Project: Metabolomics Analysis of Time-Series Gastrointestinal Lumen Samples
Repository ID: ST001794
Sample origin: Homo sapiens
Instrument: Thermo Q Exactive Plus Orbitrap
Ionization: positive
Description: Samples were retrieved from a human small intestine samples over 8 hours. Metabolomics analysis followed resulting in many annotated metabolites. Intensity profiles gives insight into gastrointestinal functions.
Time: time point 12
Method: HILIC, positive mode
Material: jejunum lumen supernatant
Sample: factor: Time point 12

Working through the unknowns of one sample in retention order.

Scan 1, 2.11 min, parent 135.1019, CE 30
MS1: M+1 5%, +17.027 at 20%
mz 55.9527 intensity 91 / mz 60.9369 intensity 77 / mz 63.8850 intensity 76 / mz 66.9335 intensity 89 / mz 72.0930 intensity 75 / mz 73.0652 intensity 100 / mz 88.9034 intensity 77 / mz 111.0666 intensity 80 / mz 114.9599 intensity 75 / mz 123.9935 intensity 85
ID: Composition C6H15O3+; not identified further. Some main peaks are unassigned, so the spectrum may be mixed.

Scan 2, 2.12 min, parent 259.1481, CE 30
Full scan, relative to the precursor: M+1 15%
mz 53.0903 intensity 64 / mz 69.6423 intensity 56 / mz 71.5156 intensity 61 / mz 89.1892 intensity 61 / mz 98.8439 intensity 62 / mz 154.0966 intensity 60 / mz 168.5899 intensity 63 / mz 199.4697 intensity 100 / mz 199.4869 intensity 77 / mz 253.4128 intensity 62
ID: Ion formula probably C12H23N2O2S+. A better scan would help confirm this. Some main peaks are unassigned, so the spectrum may be mixed.

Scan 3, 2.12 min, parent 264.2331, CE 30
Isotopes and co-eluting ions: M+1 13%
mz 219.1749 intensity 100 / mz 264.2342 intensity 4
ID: Ion formula probably C17H30NO+.
Peaks:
m/z 219.1749 C15H23O+
m/z 264.2342 precursor

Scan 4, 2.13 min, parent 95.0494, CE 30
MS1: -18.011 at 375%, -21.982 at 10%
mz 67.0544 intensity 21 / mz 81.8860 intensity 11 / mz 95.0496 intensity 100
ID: Composition C6H7O+; not identified further. A better scan would help confirm this.
Peaks:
m/z 67.0544 C5H7+
m/z 95.0496 precursor

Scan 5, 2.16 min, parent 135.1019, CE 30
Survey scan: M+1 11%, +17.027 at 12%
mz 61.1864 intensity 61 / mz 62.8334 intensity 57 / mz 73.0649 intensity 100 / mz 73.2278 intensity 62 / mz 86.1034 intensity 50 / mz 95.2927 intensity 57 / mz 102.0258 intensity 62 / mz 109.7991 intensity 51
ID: C6H15O3+; most likely C6H14O3 as [M+H]+. No structure assigned. Some main peaks are unassigned, so the spectrum may be mixed.

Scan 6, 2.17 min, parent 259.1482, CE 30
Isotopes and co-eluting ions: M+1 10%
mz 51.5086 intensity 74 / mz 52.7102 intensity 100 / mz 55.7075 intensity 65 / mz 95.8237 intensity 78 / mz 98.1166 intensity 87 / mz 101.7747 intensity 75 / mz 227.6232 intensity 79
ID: Ion formula probably C12H23N2O2S+. A better scan would help confirm this. Some main peaks are unassigned, so the spectrum may be mixed.

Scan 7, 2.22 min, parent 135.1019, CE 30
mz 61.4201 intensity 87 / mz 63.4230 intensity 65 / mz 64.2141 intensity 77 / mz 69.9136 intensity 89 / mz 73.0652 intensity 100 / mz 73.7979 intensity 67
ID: Composition C6H15O3+; not identified further. A better scan would help confirm this. Some main peaks are unassigned, so the spectrum may be mixed.

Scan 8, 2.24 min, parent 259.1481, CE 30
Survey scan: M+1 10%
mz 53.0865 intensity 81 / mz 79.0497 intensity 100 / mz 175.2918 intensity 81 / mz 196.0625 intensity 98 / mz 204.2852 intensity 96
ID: Ion formula probably C12H23N2O2S+. A better scan would help confirm this. Some main peaks are unassigned, so the spectrum may be mixed.

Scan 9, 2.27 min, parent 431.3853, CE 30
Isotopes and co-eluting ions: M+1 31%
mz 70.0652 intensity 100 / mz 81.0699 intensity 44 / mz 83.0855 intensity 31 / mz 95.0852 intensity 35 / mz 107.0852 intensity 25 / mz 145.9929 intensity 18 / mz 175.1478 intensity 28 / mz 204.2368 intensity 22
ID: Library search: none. No formula scored well. Low-mass fragments fit 83.0855 C6H11+, 81.0699 C6H9+, 70.0652 C4H8N+. Commonly read as 70.0652 (proline immonium), though other structures fit.

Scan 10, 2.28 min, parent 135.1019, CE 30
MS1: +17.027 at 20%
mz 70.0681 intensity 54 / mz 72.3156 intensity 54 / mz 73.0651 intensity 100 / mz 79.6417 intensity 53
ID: Composition C6H15O3+; not identified further. A better scan would help confirm this. Some main peaks are unassigned, so the spectrum may be mixed.

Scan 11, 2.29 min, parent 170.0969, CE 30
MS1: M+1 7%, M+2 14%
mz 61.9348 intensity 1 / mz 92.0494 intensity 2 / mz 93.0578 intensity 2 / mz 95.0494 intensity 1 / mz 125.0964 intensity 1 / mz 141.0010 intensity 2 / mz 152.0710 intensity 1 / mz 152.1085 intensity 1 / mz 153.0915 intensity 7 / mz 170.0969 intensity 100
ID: Composition C12H12N+; not identified further.

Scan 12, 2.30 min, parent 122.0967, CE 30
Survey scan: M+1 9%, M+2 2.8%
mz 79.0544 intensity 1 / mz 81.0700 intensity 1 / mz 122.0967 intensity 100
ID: Composition C8H12N+; not identified further. A better scan would help confirm this.
Peaks:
m/z 79.0544 C6H7+
m/z 81.0700 C6H9+
m/z 122.0967 precursor

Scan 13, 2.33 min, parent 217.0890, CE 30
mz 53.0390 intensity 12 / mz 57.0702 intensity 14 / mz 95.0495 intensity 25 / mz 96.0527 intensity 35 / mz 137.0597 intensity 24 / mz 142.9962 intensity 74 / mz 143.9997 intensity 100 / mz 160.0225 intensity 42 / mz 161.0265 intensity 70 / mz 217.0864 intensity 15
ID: Probably not a sample metabolite as such: magnesium adduct ion, MgC4H16N3O4Na+.

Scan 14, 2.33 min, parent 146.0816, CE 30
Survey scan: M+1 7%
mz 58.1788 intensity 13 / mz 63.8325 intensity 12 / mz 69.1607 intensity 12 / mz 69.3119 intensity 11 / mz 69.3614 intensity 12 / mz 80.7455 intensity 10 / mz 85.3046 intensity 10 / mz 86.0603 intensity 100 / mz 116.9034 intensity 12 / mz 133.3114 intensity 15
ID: Composition C6H12NO3+; not identified further. A better scan would help confirm this. Some main peaks are unassigned, so the spectrum may be mixed.

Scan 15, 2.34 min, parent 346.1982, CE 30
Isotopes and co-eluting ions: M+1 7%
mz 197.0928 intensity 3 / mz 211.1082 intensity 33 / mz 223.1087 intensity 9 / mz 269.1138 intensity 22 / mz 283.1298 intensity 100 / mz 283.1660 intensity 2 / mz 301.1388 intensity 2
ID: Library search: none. Candidate ion formulas, none certain: C15H28N3O6+ 0.75. If right, neutral C15H27N3O6, [M+H]+. Assuming C15H28N3O6+: fragments: 283.1298 C13H19N2O5+, 269.1138 C12H17N2O5+, 211.1082 C10H15N2O3+.

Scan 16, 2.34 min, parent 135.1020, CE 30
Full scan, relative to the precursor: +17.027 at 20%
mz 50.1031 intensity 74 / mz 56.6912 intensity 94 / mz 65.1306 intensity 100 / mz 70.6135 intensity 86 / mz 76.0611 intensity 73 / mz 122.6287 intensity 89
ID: Composition C6H15O3+; not identified further. A better scan would help confirm this. Some main peaks are unassigned, so the spectrum may be mixed.

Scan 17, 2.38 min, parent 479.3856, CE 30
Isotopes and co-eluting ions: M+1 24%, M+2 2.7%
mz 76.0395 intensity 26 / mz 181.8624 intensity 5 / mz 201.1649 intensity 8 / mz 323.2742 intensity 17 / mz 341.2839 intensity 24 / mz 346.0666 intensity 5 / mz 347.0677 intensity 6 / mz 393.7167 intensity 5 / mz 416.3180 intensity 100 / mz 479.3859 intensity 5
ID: Ion formula probably C28H51N2O4+. A better scan would help confirm this.
Peaks:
m/z 76.0395 C2H6NO2+
m/z 201.1649 C15H21+
m/z 416.3180 C26H42NO3+
m/z 479.3859 precursor

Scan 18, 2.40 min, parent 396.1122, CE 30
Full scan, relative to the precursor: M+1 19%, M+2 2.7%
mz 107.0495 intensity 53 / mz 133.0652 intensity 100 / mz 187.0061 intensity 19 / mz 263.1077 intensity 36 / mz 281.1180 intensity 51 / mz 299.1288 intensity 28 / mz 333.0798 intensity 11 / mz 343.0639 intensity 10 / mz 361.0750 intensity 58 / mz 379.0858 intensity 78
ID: Tentatively Enterolactone 3''-sulfate, O=C1OCC(Cc2cccc(OS(=O)(=O)O)c2)C1Cc1cccc(O)c1 or a related isomer (C18H18O7S, [M+NH4]+). Class: Furanoid lignans.
Peaks:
m/z 107.0495 C7H7O+
m/z 133.0652 C9H9O+
m/z 187.0061 C7H7O4S+
m/z 299.1288 C18H19O4+
m/z 333.0798 C17H17O5S+
m/z 343.0639 C18H15O5S+
m/z 361.0750 C18H17O6S+
m/z 379.0858 C18H19O7S+
Structure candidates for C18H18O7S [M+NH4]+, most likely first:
Enterolactone 3'-sulfate, O=C1OCC(Cc2cccc(O)c2)C1Cc1cccc(OS(=O)(=O)O)c1: 0.30
Enterolactone 3''-sulfate, O=C1OCC(Cc2cccc(OS(=O)(=O)O)c2)C1Cc1cccc(O)c1: 0.26
not listed: 0.44

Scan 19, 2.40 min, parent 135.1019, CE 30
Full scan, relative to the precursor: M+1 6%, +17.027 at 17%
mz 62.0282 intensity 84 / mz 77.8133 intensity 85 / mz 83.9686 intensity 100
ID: Composition C6H15O3+; not identified further. A better scan would help confirm this. Some main peaks are unassigned, so the spectrum may be mixed.

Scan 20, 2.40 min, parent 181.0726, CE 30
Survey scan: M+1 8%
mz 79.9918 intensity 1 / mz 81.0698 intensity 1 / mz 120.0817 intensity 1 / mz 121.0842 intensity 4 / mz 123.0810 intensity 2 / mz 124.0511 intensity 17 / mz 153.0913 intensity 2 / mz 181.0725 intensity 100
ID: [M+H]+ of C7H8N4O2; best candidate, uncertain: Theophylline, Cn1c(=O)c2[nH]cnc2n(C)c1=O.
Peaks:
m/z 124.0511 C5H6N3O+
m/z 181.0725 precursor
Structure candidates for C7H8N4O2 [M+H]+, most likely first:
Theophylline, Cn1c(=O)c2[nH]cnc2n(C)c1=O: 0.51
Paraxanthine, Cn1c(O)nc2ncn(C)c2c1=O: 0.09
CN1C(=O)CNC(=O)c2[nH]cnc21: 0.05
not listed: 0.35

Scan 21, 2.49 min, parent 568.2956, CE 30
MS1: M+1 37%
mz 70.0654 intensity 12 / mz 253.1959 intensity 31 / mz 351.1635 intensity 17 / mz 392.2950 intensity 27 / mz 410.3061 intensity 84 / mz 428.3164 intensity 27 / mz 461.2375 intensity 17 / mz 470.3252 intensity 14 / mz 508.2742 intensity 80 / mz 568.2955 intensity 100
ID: C29H46NO8S+; most likely C29H45NO8S as [M+H]+. No structure assigned. Class: Steroids and steroid derivatives.
Peaks:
m/z 70.0654 C4H8N+
m/z 253.1959 C19H25+
m/z 351.1635 C19H27O4S+
m/z 392.2950 C27H38NO+
m/z 410.3061 C27H40NO2+
m/z 428.3164 C27H42NO3+
m/z 461.2375 C26H37O5S+
m/z 508.2742 C27H42NO6S+
m/z 568.2955 precursor

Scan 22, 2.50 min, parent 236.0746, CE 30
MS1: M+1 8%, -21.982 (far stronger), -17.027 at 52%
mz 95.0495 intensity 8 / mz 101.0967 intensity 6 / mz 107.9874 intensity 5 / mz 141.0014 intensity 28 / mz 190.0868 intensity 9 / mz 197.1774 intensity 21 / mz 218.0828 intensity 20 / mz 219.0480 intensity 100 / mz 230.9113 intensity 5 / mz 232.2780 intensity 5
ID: [M+NH4]+ of C12H10O2S, probably Diphenylsulfone, O=S(=O)(c1ccccc1)c1ccccc1.
Peaks:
m/z 95.0495 C6H7O+
m/z 141.0014 C6H5O2S+
m/z 190.0868 C11H12NO2+
m/z 219.0480 C12H11O2S+
Structure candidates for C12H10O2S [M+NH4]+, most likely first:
Diphenylsulfone, O=S(=O)(c1ccccc1)c1ccccc1: 0.87
not listed: 0.13

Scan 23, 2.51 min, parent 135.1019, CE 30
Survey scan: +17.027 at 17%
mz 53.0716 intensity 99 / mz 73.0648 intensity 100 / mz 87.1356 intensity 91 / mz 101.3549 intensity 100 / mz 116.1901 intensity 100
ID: Composition C6H15O3+; not identified further. A better scan would help confirm this. Some main peaks are unassigned, so the spectrum may be mixed.

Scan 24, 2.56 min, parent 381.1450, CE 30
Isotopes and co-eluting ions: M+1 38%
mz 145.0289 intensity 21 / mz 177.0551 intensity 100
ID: Ion formula probably C21H21N2O5+.
Peaks:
m/z 145.0289 C9H5O2+
m/z 177.0551 C10H9O3+
Structure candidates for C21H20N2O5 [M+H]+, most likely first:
COc1cc(C=CC(=O)NC(Cc2c[nH]c3ccccc23)C(=O)O)ccc1O: 0.24
not listed: 0.76

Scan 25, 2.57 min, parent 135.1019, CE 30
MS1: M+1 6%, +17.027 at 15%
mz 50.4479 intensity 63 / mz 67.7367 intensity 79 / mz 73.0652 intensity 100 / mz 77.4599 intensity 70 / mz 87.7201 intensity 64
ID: Composition C6H15O3+; not identified further. A better scan would help confirm this. Some main peaks are unassigned, so the spectrum may be mixed.

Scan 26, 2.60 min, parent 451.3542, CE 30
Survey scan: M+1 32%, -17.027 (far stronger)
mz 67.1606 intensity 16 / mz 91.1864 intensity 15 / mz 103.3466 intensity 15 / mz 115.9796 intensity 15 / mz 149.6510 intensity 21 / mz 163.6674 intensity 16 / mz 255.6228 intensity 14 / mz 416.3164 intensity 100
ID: Composition C26H47N2O4+; not identified further. A better scan would help confirm this. Some main peaks are unassigned, so the spectrum may be mixed.

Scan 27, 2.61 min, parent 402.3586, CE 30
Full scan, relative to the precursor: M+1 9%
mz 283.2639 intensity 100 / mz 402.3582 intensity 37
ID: Ion formula probably C23H48NO4+.
Peaks:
m/z 283.2639 C18H35O2+
m/z 402.3582 precursor

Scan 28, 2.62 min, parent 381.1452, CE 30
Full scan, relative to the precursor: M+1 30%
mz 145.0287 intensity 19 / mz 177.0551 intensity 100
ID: [M+H]+ of C21H20N2O5; best candidate, uncertain: COc1cc(C=CC(=O)NC(Cc2c[nH]c3ccccc23)C(=O)O)ccc1O.
Peaks:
m/z 145.0287 C9H5O2+
m/z 177.0551 C10H9O3+
Structure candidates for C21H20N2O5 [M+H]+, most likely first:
COc1cc(C=CC(=O)NC(Cc2c[nH]c3ccccc23)C(=O)O)ccc1O: 0.50
COc1cc(C=CC(=O)OC(=O)C(N)Cc2c[nH]c3ccccc23)ccc1O (in silico): 0.04
not listed: 0.46

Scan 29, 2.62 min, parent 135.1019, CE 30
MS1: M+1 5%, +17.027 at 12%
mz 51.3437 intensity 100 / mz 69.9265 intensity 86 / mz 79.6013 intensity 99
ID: Composition C6H15O3+; not identified further. A better scan would help confirm this. Some main peaks are unassigned, so the spectrum may be mixed.

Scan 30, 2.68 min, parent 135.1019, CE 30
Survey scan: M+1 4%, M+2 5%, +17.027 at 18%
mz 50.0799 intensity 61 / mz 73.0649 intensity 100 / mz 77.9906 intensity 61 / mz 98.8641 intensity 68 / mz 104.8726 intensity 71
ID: C6H15O3+; most likely C6H14O3 as [M+H]+. No structure assigned. Some main peaks are unassigned, so the spectrum may be mixed.

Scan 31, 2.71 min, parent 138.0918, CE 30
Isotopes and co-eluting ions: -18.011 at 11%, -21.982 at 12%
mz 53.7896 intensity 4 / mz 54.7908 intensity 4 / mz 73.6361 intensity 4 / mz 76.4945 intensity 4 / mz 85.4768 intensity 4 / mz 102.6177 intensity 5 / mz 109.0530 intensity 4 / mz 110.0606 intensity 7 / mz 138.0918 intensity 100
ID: C8H12NO+; most likely C8H11NO as [M+H]+. No structure assigned.

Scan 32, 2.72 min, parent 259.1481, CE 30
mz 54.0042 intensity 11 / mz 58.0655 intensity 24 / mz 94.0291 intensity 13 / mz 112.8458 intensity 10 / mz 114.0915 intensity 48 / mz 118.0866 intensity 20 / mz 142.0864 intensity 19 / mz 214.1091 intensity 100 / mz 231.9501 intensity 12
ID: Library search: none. No formula scored well. Low-mass fragments fit 142.0864 C7H12NO2+, 118.0866 C5H12NO2+, 114.0915 C6H12NO+, 58.0655 C3H8N+.

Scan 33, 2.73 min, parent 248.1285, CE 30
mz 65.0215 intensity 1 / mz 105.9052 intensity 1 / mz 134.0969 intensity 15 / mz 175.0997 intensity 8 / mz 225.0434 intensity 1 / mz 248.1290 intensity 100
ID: C14H18NO3+; most likely C14H17NO3 as [M+H]+. No structure assigned.
Peaks:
m/z 134.0969 C9H12N+
m/z 175.0997 C11H13NO+•
m/z 248.1290 precursor

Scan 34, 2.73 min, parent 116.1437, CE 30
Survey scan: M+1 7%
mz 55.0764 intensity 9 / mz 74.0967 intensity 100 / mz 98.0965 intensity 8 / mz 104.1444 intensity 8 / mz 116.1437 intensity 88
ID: C7H18N+; most likely C7H17N as [M+H]+. No structure assigned. Class: Organonitrogen compounds.
Peaks:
m/z 74.0967 C4H12N+
m/z 116.1437 precursor
Structure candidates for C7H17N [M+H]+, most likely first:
CCCN(CC)CC: 0.24
N-methyl-N-propan-2-ylpropan-2-amine, CC(C)N(C)C(C)C: 0.05
N-methyl-N-propan-2-ylpropan-1-amine, CCCN(C)C(C)C: 0.04
not listed: 0.67
